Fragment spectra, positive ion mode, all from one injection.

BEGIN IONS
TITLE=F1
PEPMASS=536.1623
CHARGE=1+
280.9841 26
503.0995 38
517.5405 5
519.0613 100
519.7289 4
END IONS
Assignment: Reads as siloxane background ion. A better scan would help confirm this. It comes off at 78.1 min.

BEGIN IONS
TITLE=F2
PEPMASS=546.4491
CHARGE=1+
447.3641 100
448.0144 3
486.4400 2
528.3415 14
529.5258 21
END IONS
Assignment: Ion formula probably C34H60NO4+. It comes off at 78.2 min.

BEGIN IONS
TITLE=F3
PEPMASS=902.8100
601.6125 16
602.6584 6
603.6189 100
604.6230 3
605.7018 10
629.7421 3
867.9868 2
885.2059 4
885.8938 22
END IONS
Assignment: Ion formula probably C57H108NO6+. It comes off at 78.4 min.

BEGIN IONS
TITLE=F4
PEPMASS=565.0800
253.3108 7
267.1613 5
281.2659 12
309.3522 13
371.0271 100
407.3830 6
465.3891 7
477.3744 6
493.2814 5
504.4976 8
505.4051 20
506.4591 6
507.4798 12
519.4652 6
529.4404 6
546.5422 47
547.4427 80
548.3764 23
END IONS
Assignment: Ion formula probably C16H27N2O16P2+. It comes off at 78.5 min.

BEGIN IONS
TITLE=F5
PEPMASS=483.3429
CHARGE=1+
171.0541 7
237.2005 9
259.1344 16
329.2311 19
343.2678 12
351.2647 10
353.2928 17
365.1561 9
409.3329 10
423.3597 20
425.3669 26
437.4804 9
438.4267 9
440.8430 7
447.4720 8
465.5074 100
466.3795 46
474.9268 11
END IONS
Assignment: Ion formula probably C29H48NaO4+. Another ion of the same compound would help confirm this. It comes off at 78.5 min.

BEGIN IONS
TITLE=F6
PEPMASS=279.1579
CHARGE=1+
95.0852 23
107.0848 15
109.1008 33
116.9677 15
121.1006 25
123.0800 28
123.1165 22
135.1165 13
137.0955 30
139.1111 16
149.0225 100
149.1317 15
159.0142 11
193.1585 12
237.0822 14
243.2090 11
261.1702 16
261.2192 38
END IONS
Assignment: C16H23O4+; most likely C16H22O4 as [M+H]+. No structure assigned. Likely class: Benzene and substituted derivatives. It comes off at 78.5 min.
Assigned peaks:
  m/z 193.1585 C13H21O+ (C3H2O3 lost)
  m/z 149.1317 C11H17+
  m/z 149.0225 C8H5O3+
  m/z 139.1111 C9H15O+
  m/z 137.0955 C9H13O+
  m/z 135.1165 C10H15+
  m/z 123.1165 C9H15+
  m/z 123.0800 C8H11O+
  m/z 121.1006 C9H13+
  m/z 109.1008 C8H13+
  m/z 107.0848 C8H11+
  m/z 95.0852 C7H11+

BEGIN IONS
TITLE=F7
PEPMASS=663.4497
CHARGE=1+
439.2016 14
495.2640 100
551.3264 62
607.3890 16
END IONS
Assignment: [M+H]+ of C42H63O4P, probably Tris(2,4-di-tert-butylphenyl)phosphate, CC(C)(C)c1ccc(OP(=O)(Oc2ccc(C(C)(C)C)cc2C(C)(C)C)Oc2ccc(C(C)(C)C)cc2C(C)(C)C)c(C(C)(C)C)c1. Likely class: Organic phosphoric acids and derivatives. It comes off at 78.6 min.
Possible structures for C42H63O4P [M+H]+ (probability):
  Tris(2,4-di-tert-butylphenyl)phosphate, CC(C)(C)c1ccc(OP(=O)(Oc2ccc(C(C)(C)C)cc2C(C)(C)C)Oc2ccc(C(C)(C)C)cc2C(C)(C)C)c(C(C)(C)C)c1 0.80
  tris(3,5-ditert-butylphenyl) phosphate, CC(C)(C)c1cc(OP(=O)(Oc2cc(C(C)(C)C)cc(C(C)(C)C)c2)Oc2cc(C(C)(C)C)cc(C(C)(C)C)c2)cc(C(C)(C)C)c1 0.04
  other 0.16
Assigned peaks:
  m/z 607.3890 C38H56O4P+ (C4H8 lost)
  m/z 551.3264 C34H48O4P+
  m/z 495.2640 C30H40O4P+
  m/z 439.2016 C26H32O4P+

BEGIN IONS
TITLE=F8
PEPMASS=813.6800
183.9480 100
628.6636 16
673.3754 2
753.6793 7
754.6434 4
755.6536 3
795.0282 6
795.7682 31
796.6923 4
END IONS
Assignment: Ion formula probably C47H94N2O6P+. A better scan would help confirm this. Some main peaks are unassigned, so the spectrum may be mixed. It comes off at 78.6 min.

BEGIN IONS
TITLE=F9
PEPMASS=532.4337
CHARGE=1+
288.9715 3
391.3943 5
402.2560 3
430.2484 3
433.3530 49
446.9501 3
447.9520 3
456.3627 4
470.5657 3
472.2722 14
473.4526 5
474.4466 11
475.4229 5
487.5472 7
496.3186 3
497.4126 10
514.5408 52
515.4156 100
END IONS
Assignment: Ion formula probably C33H58NO4+. Some main peaks are unassigned, so the spectrum may be mixed. It comes off at 78.7 min.

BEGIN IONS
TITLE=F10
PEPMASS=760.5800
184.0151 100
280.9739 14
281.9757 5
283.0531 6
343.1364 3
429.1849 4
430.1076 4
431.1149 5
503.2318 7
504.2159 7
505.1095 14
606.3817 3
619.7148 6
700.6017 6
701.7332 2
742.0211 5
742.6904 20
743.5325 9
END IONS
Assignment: Ion formula probably C42H83NO8P+. Likely class: Glycerophospholipids. It comes off at 78.8 min.
Assigned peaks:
  m/z 184.0151 C7H7NO3P+

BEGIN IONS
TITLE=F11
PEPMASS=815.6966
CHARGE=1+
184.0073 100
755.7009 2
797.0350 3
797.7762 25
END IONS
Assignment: Ion formula probably C47H96N2O6P+. A better scan would help confirm this. It comes off at 78.8 min.

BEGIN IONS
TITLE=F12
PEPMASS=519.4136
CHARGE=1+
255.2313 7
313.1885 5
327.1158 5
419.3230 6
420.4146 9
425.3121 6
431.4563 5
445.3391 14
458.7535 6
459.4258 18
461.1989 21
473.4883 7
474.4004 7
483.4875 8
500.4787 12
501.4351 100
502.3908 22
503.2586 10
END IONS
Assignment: Ion formula probably C31H55N2O4+. A better scan would help confirm this. Some main peaks are unassigned, so the spectrum may be mixed. It comes off at 78.9 min.

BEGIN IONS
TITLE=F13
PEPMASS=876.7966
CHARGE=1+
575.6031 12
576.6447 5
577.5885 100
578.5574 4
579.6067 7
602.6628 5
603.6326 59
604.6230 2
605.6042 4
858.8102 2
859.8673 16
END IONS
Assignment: Ion formula C55H106NO6+; adduct and structure open. Likely class: Glycerolipids. A better scan would help confirm this. It comes off at 78.9 min.
Assigned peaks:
  m/z 579.6067 C39H79O2+
  m/z 577.5885 C39H77O2+
  m/z 576.6447 C40H82N+

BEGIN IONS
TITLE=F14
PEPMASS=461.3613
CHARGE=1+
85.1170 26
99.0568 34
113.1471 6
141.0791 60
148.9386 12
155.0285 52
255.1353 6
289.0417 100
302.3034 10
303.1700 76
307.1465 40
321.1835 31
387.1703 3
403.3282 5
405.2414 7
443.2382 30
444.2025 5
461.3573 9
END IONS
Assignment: Ion formula probably C29H49O4+. A better scan would help confirm this. Some main peaks are unassigned, so the spectrum may be mixed. It comes off at 79.0 min.

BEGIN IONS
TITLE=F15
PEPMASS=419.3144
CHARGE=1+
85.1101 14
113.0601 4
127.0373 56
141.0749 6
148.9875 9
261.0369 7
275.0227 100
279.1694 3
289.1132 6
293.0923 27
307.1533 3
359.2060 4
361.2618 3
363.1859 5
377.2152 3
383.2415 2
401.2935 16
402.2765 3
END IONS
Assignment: Ion formula probably C26H43O4+. A better scan would help confirm this. Some main peaks are unassigned, so the spectrum may be mixed. It comes off at 79.0 min.

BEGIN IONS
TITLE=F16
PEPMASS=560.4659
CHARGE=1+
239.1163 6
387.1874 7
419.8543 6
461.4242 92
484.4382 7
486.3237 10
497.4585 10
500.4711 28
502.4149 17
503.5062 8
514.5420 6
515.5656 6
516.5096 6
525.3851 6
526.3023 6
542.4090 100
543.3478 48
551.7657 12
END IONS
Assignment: Ion formula probably C35H62NO4+. A better scan would help confirm this. It comes off at 79.0 min.

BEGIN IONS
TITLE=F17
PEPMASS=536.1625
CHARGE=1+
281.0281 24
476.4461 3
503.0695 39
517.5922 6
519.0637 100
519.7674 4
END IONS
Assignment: Reads as siloxane background ion. A better scan would help confirm this. It comes off at 79.1 min.

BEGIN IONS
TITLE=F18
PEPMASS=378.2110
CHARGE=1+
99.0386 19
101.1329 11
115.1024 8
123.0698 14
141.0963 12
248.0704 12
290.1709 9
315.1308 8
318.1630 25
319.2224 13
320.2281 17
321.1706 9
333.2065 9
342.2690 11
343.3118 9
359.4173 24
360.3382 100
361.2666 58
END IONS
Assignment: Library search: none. No formula scored well. By mass alone: 101.1329 C7H17+. It comes off at 79.2 min.

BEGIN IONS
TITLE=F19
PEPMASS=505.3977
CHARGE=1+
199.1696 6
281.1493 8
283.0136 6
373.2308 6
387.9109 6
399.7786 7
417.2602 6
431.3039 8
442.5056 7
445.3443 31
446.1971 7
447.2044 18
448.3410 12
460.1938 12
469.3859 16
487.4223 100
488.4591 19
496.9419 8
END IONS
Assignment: Ion formula probably C30H53N2O4+. A better scan would help confirm this. Some main peaks are unassigned, so the spectrum may be mixed. It comes off at 79.2 min.

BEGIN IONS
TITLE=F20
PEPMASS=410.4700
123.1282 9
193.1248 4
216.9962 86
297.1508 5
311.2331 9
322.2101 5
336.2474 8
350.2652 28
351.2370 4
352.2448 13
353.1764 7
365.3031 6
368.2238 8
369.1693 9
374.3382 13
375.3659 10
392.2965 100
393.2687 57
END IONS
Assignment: Ion formula probably C28H60N+. Some main peaks are unassigned, so the spectrum may be mixed. It comes off at 79.3 min.

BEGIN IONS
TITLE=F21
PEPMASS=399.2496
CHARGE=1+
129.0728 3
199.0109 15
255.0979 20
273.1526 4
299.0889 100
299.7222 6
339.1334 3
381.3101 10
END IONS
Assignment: Ion formula C18H40O7P+; adduct and structure open. A better scan would help confirm this. Some main peaks are unassigned, so the spectrum may be mixed. It comes off at 79.4 min.

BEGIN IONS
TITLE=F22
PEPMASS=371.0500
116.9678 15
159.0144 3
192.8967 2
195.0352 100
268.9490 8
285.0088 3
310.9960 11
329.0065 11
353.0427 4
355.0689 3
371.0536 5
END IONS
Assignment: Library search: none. Formula candidates: C15H16FN2O4S2+, score 0.33. It comes off at 79.5 min.

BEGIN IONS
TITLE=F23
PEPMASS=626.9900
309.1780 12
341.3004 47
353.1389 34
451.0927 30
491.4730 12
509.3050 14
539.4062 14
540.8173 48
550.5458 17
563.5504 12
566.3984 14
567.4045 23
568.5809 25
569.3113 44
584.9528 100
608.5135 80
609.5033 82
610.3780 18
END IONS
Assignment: Reads as inorganic or metal-containing ion. A better scan would help confirm this. It comes off at 79.5 min.

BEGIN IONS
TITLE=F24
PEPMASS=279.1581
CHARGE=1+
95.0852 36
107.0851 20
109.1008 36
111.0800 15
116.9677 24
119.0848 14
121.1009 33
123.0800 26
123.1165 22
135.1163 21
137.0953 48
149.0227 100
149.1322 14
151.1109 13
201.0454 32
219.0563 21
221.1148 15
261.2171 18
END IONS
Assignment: C16H23O4+; most likely C16H22O4 as [M+H]+. No structure assigned. Likely class: Benzene and substituted derivatives. It comes off at 79.5 min.
Possible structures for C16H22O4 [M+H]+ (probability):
  Dibutyl phthalate, CCCCOC(=O)c1ccccc1C(=O)OCCCC 0.48
  Diisobutyl phthalate, CC(C)COC(=O)c1ccccc1C(=O)OCC(C)C 0.04
  other 0.48
Assigned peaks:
  m/z 151.1109 C10H15O+
  m/z 149.1322 C11H17+
  m/z 149.0227 C8H5O3+
  m/z 137.0953 C9H13O+
  m/z 135.1163 C10H15+
  m/z 123.1165 C9H15+
  m/z 123.0800 C8H11O+
  m/z 121.1009 C9H13+
  m/z 119.0848 C9H11+
  m/z 111.0800 C7H11O+
  m/z 109.1008 C8H13+
  m/z 107.0851 C8H11+
  m/z 95.0852 C7H11+

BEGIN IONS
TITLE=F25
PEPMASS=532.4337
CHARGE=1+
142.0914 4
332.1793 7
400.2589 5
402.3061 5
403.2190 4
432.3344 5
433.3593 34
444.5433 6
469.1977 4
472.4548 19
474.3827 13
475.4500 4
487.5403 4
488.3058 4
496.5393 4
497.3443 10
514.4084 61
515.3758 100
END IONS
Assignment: Ion formula probably C33H58NO4+. A better scan would help confirm this. Some main peaks are unassigned, so the spectrum may be mixed. It comes off at 79.7 min.

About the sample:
Organism: Mus musculus
Acquired on: LTQ Orbitrap Velos
Preparation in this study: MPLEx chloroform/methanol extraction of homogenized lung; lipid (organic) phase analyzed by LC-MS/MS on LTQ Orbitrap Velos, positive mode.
Time: 1 days
Material: lung
Method: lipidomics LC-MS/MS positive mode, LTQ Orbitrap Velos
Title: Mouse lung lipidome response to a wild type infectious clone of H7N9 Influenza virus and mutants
